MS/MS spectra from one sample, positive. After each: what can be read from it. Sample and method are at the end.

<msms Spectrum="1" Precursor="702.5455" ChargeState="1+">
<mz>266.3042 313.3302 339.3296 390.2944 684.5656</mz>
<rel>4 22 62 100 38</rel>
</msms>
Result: Composition C39H77NO7P+; not identified further. A better scan would help confirm this. Some main peaks are unassigned, so the spectrum may be mixed. Observed at 21.8 min.

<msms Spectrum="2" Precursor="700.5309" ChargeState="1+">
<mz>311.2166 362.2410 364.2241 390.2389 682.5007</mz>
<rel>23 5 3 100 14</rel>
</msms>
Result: Best ion formula, uncertain: C39H75NO7P+. A better scan would help confirm this. Observed at 20.5 min.

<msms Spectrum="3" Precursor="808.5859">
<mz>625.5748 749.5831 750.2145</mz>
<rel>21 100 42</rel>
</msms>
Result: Best ion formula, uncertain: C44H84NNaO8P+. A better scan would help confirm this. Observed at 20.9 min.

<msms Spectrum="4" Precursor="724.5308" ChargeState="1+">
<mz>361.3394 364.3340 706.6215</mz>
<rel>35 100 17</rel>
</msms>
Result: Best ion formula, uncertain: C41H75NO7P+. A better scan would help confirm this. Observed at 20.4 min.

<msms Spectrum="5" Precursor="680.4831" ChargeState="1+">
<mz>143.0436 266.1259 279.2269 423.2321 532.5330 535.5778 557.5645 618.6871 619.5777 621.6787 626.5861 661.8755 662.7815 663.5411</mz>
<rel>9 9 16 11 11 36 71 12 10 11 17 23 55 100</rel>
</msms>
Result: Best ion formula, uncertain: C42H67NO4P+. This ion alone may not settle the call. Some main peaks are unassigned, so the spectrum may be mixed. Observed at 21.4 min.

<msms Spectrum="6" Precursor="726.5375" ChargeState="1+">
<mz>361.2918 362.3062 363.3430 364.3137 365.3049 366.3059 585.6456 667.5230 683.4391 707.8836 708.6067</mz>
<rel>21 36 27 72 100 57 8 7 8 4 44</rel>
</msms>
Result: Best ion formula, uncertain: C41H75NO7P+. The selected precursor is its M+2 isotope peak. Estimated probability 0.71. Observed at 20.3 min.

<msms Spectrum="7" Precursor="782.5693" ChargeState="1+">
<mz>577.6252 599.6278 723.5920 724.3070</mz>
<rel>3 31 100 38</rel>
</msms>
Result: Best ion formula, uncertain: C42H82NNaO8P+. A better scan would help confirm this. Observed at 20.5 min.

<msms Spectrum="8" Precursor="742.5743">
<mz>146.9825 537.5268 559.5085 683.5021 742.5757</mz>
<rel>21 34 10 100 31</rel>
<ion>"C2H5NaO4P+" "C35H69O3+" "C35H68NaO3+" "C37H73NaO7P+ (C3H9N lost)" "C40H82NNaO7P+ precursor"</ion>
</msms>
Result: C40H82NNaO7P+; most likely C40H82NO7P as [M+Na]+. No structure assigned. Class: Glycerophospholipids. Estimated probability 0.95. Observed at 21.7 min.

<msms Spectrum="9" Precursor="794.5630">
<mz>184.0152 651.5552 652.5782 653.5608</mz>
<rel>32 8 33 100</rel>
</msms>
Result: Best ion formula, uncertain: C45H79NO8P+. The selected precursor is its M+2 isotope peak. Observed at 20.8 min.

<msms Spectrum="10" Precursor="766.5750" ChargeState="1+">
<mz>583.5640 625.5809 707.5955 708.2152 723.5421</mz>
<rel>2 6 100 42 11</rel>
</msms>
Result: Best ion formula, uncertain: C44H81NO7P+. A better scan would help confirm this. Some main peaks are unassigned, so the spectrum may be mixed. Observed at 21.5 min.

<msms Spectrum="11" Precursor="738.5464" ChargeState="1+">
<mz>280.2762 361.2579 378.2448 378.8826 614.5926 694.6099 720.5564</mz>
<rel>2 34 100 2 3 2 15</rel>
<ion>"" "" "C25H32NO2+" "" "" "" ""</ion>
</msms>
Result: Best ion formula, uncertain: C42H77NO7P+. Class: Glycerophospholipids. A better scan would help confirm this. Estimated probability 0.84. Observed at 21.3 min.

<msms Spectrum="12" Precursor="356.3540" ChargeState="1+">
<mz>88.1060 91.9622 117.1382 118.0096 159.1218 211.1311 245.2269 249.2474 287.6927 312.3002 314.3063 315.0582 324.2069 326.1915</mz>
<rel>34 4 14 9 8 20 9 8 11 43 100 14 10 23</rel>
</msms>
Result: C22H46NO2+; most likely C22H45NO2 as [M+H]+. No structure assigned. Observed at 20.3 min.

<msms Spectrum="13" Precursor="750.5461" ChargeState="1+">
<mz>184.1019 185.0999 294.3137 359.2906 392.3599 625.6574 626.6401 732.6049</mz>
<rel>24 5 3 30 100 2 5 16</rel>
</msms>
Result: Best ion formula, uncertain: C43H77NO7P+. Class: Glycerophospholipids. A better scan would help confirm this. Estimated probability 0.80. Observed at 21.0 min.

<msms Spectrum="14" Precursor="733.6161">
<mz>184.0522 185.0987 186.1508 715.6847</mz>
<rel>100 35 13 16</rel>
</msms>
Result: Best ion formula, uncertain: C41H84N2O6P+. The selected precursor is its M+2 isotope peak. Estimated probability 0.80. Observed at 20.6 min.

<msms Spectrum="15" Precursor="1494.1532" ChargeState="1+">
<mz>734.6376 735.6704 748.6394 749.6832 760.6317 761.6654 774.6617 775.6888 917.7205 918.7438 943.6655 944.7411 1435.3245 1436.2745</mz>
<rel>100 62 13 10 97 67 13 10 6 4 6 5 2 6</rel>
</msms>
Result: Best ion formula, uncertain: C80H164N2NaO16P2+. This ion alone may not settle the call. Some main peaks are unassigned, so the spectrum may be mixed. Observed at 20.5 min.

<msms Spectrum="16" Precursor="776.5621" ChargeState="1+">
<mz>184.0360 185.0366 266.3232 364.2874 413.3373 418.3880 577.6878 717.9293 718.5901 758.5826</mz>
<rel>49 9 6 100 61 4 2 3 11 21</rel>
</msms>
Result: Best ion formula, uncertain: C45H79NO7P+. A better scan would help confirm this. Observed at 21.0 min.

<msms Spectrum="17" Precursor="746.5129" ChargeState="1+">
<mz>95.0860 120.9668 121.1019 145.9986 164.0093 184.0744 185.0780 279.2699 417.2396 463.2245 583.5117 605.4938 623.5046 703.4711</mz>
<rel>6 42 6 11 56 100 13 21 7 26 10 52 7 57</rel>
<ion>"C7H11+" "" "C9H13+" "C2H6NNaO3P+" "C2H8NNaO4P+" "" "" "C19H35O+" "C19H39NaO6P+" "C23H37NaO6P+" "C39H67O3+" "" "" "C39H69NaO7P+ (C2H5N lost)"</ion>
</msms>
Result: Best ion formula, uncertain: C41H74NNaO7P+. Class: Glycerophospholipids. Estimated probability 0.72. Observed at 20.3 min.

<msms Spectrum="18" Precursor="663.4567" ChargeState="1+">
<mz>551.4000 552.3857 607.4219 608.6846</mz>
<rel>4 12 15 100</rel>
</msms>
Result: Composition C42H64O4P+; not identified further. A better scan would help confirm this. Some main peaks are unassigned, so the spectrum may be mixed. Observed at 21.4 min.

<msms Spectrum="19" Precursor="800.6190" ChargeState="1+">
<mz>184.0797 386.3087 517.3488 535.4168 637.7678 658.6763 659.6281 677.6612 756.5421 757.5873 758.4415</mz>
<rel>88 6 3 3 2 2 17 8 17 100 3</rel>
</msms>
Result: Best ion formula, uncertain: C45H87NO8P+. A better scan would help confirm this. Some main peaks are unassigned, so the spectrum may be mixed. Observed at 21.8 min.

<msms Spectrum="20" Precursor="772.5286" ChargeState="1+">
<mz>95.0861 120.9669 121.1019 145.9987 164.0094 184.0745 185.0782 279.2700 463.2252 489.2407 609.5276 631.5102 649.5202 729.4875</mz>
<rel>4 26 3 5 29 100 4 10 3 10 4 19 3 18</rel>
<ion>"C7H11+" "" "" "C2H6NNaO3P+" "C2H8NNaO4P+" "" "" "C19H35O+" "" "C25H39NaO6P+" "C41H69O3+" "" "" "C41H71NaO7P+ (C2H5N lost)"</ion>
</msms>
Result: Best ion formula, uncertain: C43H76NNaO7P+. Class: Glycerophospholipids. Estimated probability 0.76. Observed at 20.5 min.

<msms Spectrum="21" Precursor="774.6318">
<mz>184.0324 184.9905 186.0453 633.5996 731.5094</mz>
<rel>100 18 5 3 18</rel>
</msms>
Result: Best ion formula, uncertain: C44H87NO7P+. The selected precursor is its M+2 isotope peak. Estimated probability 0.56. Observed at 21.8 min.

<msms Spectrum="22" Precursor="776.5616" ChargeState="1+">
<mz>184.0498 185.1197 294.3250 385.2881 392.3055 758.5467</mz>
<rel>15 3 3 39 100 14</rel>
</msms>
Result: Best ion formula, uncertain: C45H79NO7P+. Observed at 21.6 min.

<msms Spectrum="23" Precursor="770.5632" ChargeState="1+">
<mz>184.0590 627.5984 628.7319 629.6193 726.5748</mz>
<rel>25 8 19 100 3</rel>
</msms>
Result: Best ion formula, uncertain: C43H79NO8P+. The selected precursor is its M+2 isotope peak. Observed at 21.2 min.

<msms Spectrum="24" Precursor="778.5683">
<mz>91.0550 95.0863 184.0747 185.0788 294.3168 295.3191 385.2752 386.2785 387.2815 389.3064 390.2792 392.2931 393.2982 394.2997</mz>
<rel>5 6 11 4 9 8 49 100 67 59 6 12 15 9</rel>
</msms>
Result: Best ion formula, uncertain: C45H79NO7P+. The selected precursor is its M+2 isotope peak. Observed at 21.7 min.

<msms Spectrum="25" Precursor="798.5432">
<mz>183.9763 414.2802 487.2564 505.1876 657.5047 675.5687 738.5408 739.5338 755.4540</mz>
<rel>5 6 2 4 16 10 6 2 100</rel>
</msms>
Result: Composition C45H78NNaO7P+; not identified further. A better scan would help confirm this. Some main peaks are unassigned, so the spectrum may be mixed. Observed at 21.7 min.

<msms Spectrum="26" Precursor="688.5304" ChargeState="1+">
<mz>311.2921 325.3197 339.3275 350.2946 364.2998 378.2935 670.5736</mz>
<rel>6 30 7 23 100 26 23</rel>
<ion>"" "" "C22H43O2+" "" "C19H43NO3P+" "" ""</ion>
</msms>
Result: C38H75NO7P+; most likely C38H74NO7P as [M+H]+. No structure assigned. Class: Glycerophospholipids. A better scan would help confirm this. Estimated probability 0.93. Observed at 21.2 min.

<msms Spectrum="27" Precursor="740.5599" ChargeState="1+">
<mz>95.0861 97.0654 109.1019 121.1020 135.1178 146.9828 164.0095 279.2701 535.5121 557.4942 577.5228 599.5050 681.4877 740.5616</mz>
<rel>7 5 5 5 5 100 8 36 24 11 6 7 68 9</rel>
<ion>"C7H11+" "C6H9O+" "C8H13+" "C9H13+" "C10H15+" "C2H5NaO4P+" "C2H8NNaO4P+" "C19H35O+" "C35H67O3+" "" "C37H69O4+" "" "C37H71NaO7P+ (C3H9N lost)" "C40H80NNaO7P+ precursor"</ion>
</msms>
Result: C40H80NNaO7P+; most likely C40H80NO7P as [M+Na]+. No structure assigned. Class: Glycerophospholipids. Estimated probability 0.88. Observed at 21.4 min.

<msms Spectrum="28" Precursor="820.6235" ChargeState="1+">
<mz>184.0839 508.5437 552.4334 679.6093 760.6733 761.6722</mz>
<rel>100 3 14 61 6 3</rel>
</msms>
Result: Best ion formula, uncertain: C48H87NO7P+. Some main peaks are unassigned, so the spectrum may be mixed. Observed at 21.7 min.

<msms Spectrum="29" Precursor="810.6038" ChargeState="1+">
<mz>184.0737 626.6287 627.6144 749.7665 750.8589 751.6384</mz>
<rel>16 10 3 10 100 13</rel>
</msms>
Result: Best ion formula, uncertain: C46H85NO8P+. Some main peaks are unassigned, so the spectrum may be mixed. Observed at 20.8 min.

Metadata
Organism: Homo sapiens
Instrument: LTQ Orbitrap Velos
Sample: treatment: viral protein NSP7 plasmid; material: cells; time: 48 h; strain: HEK293T
Dataset: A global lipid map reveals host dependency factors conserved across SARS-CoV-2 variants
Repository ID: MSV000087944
